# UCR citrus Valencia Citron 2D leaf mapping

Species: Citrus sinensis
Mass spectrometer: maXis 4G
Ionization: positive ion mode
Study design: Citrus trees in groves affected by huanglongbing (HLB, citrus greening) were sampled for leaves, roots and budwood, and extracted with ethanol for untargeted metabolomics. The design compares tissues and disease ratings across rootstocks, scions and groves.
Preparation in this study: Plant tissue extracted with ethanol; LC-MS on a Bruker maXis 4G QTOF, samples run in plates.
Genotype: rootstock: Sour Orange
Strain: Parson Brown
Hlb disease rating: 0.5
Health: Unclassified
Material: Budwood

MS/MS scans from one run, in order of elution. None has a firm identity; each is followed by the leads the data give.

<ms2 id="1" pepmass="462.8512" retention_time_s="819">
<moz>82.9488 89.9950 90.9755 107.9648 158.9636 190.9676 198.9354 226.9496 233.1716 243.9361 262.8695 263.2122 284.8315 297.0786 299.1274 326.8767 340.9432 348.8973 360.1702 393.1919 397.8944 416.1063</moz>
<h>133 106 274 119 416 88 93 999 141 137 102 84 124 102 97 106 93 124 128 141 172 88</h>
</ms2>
Likely inorganic or metal-containing ion. A better scan would help confirm this. (p = 0.73)

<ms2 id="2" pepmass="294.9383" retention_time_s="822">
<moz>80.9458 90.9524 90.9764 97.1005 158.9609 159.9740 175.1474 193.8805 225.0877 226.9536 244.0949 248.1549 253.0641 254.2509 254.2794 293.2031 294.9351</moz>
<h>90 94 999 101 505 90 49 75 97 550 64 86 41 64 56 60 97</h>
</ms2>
Probably not a sample metabolite as such: salt cluster ion, C4O4F6Na3+. (p = 0.97)

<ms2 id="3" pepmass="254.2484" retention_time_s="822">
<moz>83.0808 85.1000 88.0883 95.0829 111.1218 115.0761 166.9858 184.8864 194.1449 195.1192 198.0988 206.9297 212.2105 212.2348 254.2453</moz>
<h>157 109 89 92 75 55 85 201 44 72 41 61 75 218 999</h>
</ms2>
Ion formula probably C16H32NO+. A better scan would help confirm this.

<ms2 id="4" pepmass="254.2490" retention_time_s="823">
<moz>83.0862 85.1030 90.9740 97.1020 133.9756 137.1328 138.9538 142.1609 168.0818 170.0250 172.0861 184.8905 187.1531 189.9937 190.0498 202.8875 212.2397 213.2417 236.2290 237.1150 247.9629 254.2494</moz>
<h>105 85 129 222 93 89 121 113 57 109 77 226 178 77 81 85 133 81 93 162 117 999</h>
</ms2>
Ion formula probably C16H32NO+. A better scan would help confirm this.

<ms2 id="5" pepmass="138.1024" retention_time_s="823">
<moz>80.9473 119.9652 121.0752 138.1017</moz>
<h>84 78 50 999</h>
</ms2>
C7H12N3+; most likely C7H11N3 as [M+H]+. No structure assigned.

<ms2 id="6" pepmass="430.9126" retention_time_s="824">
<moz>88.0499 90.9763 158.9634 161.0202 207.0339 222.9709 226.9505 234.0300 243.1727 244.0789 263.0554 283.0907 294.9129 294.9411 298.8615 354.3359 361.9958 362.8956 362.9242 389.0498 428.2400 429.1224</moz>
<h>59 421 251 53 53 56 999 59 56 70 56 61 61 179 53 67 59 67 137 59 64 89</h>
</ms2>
Likely inorganic or metal-containing ion. (p = 0.80)

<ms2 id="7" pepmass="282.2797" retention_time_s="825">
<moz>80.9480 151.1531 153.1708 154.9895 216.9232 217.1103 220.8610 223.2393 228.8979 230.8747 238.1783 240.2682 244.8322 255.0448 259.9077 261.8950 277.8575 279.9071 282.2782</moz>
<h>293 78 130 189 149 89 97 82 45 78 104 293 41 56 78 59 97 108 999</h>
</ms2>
Composition C18H36NO+; not identified further. A better scan would help confirm this.

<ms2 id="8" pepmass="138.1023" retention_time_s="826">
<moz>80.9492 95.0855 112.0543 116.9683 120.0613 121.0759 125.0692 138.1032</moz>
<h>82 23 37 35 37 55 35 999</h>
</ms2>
C7H12N3+; most likely C7H11N3 as [M+H]+. No structure assigned.

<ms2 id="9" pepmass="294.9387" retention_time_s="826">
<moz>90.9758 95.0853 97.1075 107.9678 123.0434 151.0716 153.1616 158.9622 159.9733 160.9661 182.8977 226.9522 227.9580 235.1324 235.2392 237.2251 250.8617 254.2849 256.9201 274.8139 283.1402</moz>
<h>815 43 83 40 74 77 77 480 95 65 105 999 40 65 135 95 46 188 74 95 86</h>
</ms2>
Likely inorganic or metal-containing ion. (p = 0.80)

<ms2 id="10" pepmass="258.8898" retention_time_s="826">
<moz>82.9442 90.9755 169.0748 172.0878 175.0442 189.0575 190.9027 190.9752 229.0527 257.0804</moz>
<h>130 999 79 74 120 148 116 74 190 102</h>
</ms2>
Likely inorganic or metal-containing ion. (p = 0.80)

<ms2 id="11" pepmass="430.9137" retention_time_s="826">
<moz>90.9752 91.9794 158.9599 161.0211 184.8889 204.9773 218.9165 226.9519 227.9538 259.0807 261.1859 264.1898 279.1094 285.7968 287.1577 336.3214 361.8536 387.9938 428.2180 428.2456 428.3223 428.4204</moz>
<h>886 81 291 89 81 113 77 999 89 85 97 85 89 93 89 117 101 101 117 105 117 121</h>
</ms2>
Likely inorganic or metal-containing ion. A better scan would help confirm this. (p = 0.78)

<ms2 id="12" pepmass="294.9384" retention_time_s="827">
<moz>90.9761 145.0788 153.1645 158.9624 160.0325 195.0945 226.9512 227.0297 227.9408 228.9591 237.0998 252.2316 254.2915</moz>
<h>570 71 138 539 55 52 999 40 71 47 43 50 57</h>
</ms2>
Probably not a sample metabolite as such: salt cluster ion, C4O4F6Na3+. (p = 0.97)

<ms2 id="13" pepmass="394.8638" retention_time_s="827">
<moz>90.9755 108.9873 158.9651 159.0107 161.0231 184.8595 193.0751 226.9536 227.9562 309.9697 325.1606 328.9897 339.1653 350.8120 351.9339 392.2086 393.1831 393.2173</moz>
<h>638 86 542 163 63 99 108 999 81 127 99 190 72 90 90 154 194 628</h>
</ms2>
Probably not a sample metabolite as such: salt cluster ion, C3H7O8Cl2Na5K+. A better scan would help confirm this. (p = 0.94)

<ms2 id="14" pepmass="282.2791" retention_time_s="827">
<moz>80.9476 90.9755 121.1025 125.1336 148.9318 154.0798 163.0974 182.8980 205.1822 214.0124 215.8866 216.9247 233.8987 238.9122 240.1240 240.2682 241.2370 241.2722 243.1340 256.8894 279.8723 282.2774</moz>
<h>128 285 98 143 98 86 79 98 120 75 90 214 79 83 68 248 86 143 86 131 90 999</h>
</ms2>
Ion formula probably C18H36NO+.

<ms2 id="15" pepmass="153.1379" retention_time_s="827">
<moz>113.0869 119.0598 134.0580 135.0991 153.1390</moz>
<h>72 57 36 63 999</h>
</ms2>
Ion formula probably C9H17N2+. A better scan would help confirm this.

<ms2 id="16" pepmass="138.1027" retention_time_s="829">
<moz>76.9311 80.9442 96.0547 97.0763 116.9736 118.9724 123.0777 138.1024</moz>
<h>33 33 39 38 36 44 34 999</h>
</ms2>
Ion formula probably C7H12N3+.

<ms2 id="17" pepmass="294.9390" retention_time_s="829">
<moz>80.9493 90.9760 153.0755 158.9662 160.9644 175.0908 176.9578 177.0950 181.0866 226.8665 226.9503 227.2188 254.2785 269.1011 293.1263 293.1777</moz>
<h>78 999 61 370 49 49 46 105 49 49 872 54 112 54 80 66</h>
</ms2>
Likely inorganic or metal-containing ion. (p = 0.80)

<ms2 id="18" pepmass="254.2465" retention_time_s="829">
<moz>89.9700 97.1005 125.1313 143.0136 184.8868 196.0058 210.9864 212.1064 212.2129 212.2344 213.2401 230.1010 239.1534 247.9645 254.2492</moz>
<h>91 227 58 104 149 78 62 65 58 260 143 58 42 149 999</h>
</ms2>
Ion formula probably C16H32NO+. A better scan would help confirm this.

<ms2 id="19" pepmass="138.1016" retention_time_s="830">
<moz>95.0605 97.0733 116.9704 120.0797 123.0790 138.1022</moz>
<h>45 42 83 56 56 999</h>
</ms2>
Ion formula probably C7H12N3+. A better scan would help confirm this.

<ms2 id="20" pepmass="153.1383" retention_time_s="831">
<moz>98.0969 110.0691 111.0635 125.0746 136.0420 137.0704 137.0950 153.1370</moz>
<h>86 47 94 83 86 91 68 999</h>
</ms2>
Composition C9H17N2+; not identified further. A better scan would help confirm this.

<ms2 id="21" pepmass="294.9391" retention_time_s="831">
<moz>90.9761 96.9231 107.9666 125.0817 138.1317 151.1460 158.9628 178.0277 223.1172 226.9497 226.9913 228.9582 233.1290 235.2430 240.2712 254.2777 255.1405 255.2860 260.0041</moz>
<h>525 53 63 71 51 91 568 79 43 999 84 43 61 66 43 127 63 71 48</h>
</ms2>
Likely inorganic or metal-containing ion. (p = 0.80)

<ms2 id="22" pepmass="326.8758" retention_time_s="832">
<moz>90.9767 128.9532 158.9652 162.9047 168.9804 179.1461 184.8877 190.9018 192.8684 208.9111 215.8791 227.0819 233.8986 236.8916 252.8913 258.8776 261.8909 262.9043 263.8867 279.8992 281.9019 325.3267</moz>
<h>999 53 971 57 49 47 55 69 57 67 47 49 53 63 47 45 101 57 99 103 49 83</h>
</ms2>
Likely inorganic or metal-containing ion. (p = 0.80)
